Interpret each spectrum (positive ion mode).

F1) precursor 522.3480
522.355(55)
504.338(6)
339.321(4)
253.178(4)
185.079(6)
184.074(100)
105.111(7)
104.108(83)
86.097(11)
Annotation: Ion formula C26H53NO7P+; adduct and structure open. A better scan would help confirm this. Observed at 16.8 min.
Peak assignments: 522.355 C26H53NO7P+ (precursor); 504.338 C26H51NO6P+ (H2O lost); 253.178 C15H25O3+; 104.108 C5H14NO+; 86.097 C5H12N+

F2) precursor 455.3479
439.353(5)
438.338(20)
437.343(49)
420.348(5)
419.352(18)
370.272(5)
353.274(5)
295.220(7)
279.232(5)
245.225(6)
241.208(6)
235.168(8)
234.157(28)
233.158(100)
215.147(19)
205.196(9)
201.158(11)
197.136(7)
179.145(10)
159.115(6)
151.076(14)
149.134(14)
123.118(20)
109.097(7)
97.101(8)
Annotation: Best ion formula, uncertain: C30H47O3+. This spectrum alone may not be enough to confirm it. Much of the strong signal is not assigned to this ion. Observed at 19.6 min.

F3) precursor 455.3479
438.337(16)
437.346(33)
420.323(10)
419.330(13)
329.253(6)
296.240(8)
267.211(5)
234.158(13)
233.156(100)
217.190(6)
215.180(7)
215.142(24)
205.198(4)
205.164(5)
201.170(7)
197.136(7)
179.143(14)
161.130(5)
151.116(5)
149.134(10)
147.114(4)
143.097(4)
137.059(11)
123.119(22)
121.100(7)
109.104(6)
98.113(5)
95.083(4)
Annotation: Best ion formula, uncertain: C30H47O3+. Much of the strong signal is not assigned to this ion. Observed at 19.6 min.

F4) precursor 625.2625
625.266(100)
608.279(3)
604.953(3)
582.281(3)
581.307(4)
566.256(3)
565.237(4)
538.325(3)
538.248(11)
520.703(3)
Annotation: Best ion formula, uncertain: C32H42NaO11+. Observed at 20.3 min.
Ranked candidates for C32H42O11 [M+Na]+: 0.16 CC(=O)OC1CC2C(C(O)C(=O)C3CC4OC4C(OC(C)=O)C32C)C2C3OC(=O)C(C)(O)C4(C)C(=O)CC(C)C(C34)C12C; 0.84 something else
Peak assignments: 625.266 C32H42NaO11+ (precursor); 565.237 C30H38NaO9+ (C2H4O2 lost)

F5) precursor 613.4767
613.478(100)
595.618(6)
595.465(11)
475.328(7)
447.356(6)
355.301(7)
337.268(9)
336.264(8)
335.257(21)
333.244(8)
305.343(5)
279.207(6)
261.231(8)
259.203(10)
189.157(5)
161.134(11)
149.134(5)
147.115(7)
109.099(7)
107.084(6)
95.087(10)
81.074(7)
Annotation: Ion C39H65O5+, likely [M+H]+ of C39H64O5; structure open. A better scan would help confirm this. Observed at 23.5 min.
Peak assignments: 613.478 C39H65O5+ (precursor); 595.465 C39H63O4+ (H2O lost); 355.301 C25H39O+; 335.257 C21H35O3+; 333.244 C21H33O3+; 259.203 C18H27O+; 161.134 C12H17+; 149.134 C11H17+; 109.099 C8H13+; 107.084 C8H11+; 95.087 C7H11+

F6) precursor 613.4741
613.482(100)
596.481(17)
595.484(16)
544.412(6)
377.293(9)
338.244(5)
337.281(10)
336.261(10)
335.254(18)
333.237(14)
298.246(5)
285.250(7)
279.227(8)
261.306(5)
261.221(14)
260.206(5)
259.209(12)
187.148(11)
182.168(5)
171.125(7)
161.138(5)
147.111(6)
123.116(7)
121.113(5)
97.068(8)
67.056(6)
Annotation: Best ion formula, uncertain: C39H65O5+. A better scan would help confirm this. Observed at 23.5 min.

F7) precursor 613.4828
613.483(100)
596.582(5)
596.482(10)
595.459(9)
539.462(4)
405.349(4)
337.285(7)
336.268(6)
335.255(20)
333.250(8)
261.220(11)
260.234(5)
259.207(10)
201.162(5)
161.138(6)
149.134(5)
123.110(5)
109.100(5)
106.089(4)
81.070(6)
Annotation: Best ion formula, uncertain: C39H65O5+. Observed at 23.5 min.
Peak assignments: 613.483 C39H65O5+ (precursor); 405.349 C30H45+; 337.285 C25H37+; 335.255 C21H35O3+; 261.220 C18H29O+; 259.207 C18H27O+; 201.162 C15H21+; 149.134 C11H17+; 109.100 C8H13+; 81.070 C6H9+

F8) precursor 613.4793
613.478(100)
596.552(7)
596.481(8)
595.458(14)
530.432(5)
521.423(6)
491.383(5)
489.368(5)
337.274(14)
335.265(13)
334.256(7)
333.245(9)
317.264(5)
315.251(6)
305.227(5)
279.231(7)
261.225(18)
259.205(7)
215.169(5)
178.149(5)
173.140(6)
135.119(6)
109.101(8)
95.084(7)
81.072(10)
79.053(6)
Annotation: Best ion formula, uncertain: C39H65O5+. A better scan would help confirm this. Observed at 23.5 min.

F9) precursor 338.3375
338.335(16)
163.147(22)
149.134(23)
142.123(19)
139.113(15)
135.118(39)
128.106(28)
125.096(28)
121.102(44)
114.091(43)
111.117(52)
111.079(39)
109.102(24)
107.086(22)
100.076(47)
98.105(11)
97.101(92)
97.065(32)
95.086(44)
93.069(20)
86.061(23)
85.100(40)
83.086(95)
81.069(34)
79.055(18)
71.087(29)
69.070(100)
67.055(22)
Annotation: Best ion formula, uncertain: C22H44NO+. Observed at 23.7 min.
Peak assignments: 163.147 C12H19+; 149.134 C11H17+; 142.123 C8H16NO+; 139.113 C9H15O+; 135.118 C10H15+; 128.106 C7H14NO+; 125.096 C8H13O+; 114.091 C6H12NO+; 111.117 C8H15+; 111.079 C7H11O+; 109.102 C8H13+; 107.086 C8H11+; 100.076 C5H10NO+; 97.101 C7H13+; 97.065 C6H9O+; 95.086 C7H11+; 93.069 C7H9+; 86.061 C4H8NO+; 85.100 C6H13+; 83.086 C6H11+; 81.069 C6H9+; 79.055 C6H7+; 71.087 C5H11+; 69.070 C5H9+; 67.055 C5H7+

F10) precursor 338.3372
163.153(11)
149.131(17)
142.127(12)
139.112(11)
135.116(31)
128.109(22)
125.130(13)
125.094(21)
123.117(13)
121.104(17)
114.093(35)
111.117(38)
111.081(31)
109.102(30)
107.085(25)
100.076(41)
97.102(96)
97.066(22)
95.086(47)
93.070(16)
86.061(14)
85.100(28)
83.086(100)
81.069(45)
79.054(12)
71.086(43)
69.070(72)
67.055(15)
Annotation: Best ion formula, uncertain: C22H44NO+. Observed at 23.7 min.
Peak assignments: 149.131 C11H17+; 139.112 C9H15O+; 135.116 C10H15+; 125.094 C8H13O+; 123.117 C9H15+; 114.093 C6H12NO+; 111.117 C8H15+; 111.081 C7H11O+; 109.102 C8H13+; 107.085 C8H11+; 100.076 C5H10NO+; 97.102 C7H13+; 97.066 C6H9O+; 95.086 C7H11+; 93.070 C7H9+; 86.061 C4H8NO+; 85.100 C6H13+; 83.086 C6H11+; 81.069 C6H9+; 79.054 C6H7+; 71.086 C5H11+; 69.070 C5H9+; 67.055 C5H7+

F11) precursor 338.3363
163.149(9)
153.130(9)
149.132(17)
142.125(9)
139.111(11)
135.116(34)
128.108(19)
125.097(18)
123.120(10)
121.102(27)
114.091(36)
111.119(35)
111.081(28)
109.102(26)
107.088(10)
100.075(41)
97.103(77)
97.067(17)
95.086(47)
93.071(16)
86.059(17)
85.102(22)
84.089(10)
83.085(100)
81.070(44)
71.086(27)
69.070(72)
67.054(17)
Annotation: Best ion formula, uncertain: C22H44NO+. Observed at 23.8 min.
Peak assignments: 163.149 C12H19+; 149.132 C11H17+; 139.111 C9H15O+; 135.116 C10H15+; 128.108 C7H14NO+; 125.097 C8H13O+; 114.091 C6H12NO+; 111.081 C7H11O+; 109.102 C8H13+; 100.075 C5H10NO+; 97.103 C7H13+; 95.086 C7H11+; 93.071 C7H9+; 86.059 C4H8NO+; 85.102 C6H13+; 83.085 C6H11+; 81.070 C6H9+; 71.086 C5H11+; 69.070 C5H9+; 67.054 C5H7+

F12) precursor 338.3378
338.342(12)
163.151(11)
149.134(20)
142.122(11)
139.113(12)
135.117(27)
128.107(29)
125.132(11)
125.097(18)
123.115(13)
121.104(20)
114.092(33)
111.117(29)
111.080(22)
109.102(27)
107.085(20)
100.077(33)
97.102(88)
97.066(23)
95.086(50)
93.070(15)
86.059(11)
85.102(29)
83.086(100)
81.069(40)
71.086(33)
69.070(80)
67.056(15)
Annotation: Best ion formula, uncertain: C22H44NO+. Observed at 23.8 min.
Peak assignments: 338.342 C22H44NO+ (precursor); 149.134 C11H17+; 142.122 C8H16NO+; 139.113 C9H15O+; 135.117 C10H15+; 128.107 C7H14NO+; 125.132 C9H17+; 125.097 C8H13O+; 123.115 C9H15+; 114.092 C6H12NO+; 111.117 C8H15+; 111.080 C7H11O+; 109.102 C8H13+; 107.085 C8H11+; 100.077 C5H10NO+; 97.102 C7H13+; 97.066 C6H9O+; 95.086 C7H11+; 93.070 C7H9+; 86.059 C4H8NO+; 85.102 C6H13+; 83.086 C6H11+; 81.069 C6H9+; 71.086 C5H11+; 69.070 C5H9+; 67.056 C5H7+

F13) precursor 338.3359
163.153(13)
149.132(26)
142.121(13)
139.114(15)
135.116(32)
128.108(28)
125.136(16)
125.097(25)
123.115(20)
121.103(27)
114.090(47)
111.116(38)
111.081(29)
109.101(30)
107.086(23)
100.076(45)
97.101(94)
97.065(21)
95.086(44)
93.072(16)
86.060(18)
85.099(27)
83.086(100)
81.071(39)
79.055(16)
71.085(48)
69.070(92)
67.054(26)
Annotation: Best ion formula, uncertain: C22H44NO+. Observed at 23.8 min.
Peak assignments: 149.132 C11H17+; 142.121 C8H16NO+; 135.116 C10H15+; 128.108 C7H14NO+; 125.097 C8H13O+; 123.115 C9H15+; 114.090 C6H12NO+; 111.116 C8H15+; 111.081 C7H11O+; 109.101 C8H13+; 107.086 C8H11+; 100.076 C5H10NO+; 97.101 C7H13+; 97.065 C6H9O+; 95.086 C7H11+; 93.072 C7H9+; 86.060 C4H8NO+; 85.099 C6H13+; 83.086 C6H11+; 81.071 C6H9+; 79.055 C6H7+; 71.085 C5H11+; 69.070 C5H9+; 67.054 C5H7+

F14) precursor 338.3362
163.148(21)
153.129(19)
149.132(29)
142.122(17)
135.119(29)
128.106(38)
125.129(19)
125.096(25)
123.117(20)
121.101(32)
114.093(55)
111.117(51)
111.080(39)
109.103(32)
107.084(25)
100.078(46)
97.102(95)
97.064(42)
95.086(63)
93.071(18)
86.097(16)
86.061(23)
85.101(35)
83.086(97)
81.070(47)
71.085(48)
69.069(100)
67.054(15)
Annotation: Best ion formula, uncertain: C22H44NO+. Observed at 23.8 min.
Peak assignments: 163.148 C12H19+; 153.129 C10H17O+; 149.132 C11H17+; 142.122 C8H16NO+; 135.119 C10H15+; 128.106 C7H14NO+; 125.096 C8H13O+; 123.117 C9H15+; 114.093 C6H12NO+; 111.117 C8H15+; 111.080 C7H11O+; 109.103 C8H13+; 107.084 C8H11+; 97.102 C7H13+; 97.064 C6H9O+; 95.086 C7H11+; 93.071 C7H9+; 86.097 C5H12N+; 86.061 C4H8NO+; 85.101 C6H13+; 83.086 C6H11+; 81.070 C6H9+; 71.085 C5H11+; 69.069 C5H9+; 67.054 C5H7+

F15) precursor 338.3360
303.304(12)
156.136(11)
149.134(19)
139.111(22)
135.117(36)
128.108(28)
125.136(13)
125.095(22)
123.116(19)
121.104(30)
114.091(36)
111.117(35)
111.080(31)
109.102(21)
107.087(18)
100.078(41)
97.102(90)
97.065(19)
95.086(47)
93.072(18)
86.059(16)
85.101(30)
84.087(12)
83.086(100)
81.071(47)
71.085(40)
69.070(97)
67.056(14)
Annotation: Best ion formula, uncertain: C22H44NO+. Observed at 23.8 min.
Peak assignments: 303.304 C22H39+ (H2O + NH3 lost); 149.134 C11H17+; 139.111 C9H15O+; 135.117 C10H15+; 128.108 C7H14NO+; 125.095 C8H13O+; 123.116 C9H15+; 114.091 C6H12NO+; 111.117 C8H15+; 111.080 C7H11O+; 109.102 C8H13+; 107.087 C8H11+; 97.102 C7H13+; 97.065 C6H9O+; 95.086 C7H11+; 86.059 C4H8NO+; 85.101 C6H13+; 83.086 C6H11+; 81.071 C6H9+; 71.085 C5H11+; 69.070 C5H9+; 67.056 C5H7+

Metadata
Organism or sample type: Eremophila paisleyi
MS platform: micrOTOF-Q II
Study design: Leaf extracts of 291 species and subspecies of the plant tribe Myoporeae, mainly Eremophila, were profiled by untargeted LC-MS/MS to build a molecular network of chemical diversity. Samples are grouped by phylogenetic clade, leaf traits, pollination, distribution and traditional use. Pooled QC samples are included.
Setting: eremean
Material: leaf extract
Phylogenetic clade: h
Title: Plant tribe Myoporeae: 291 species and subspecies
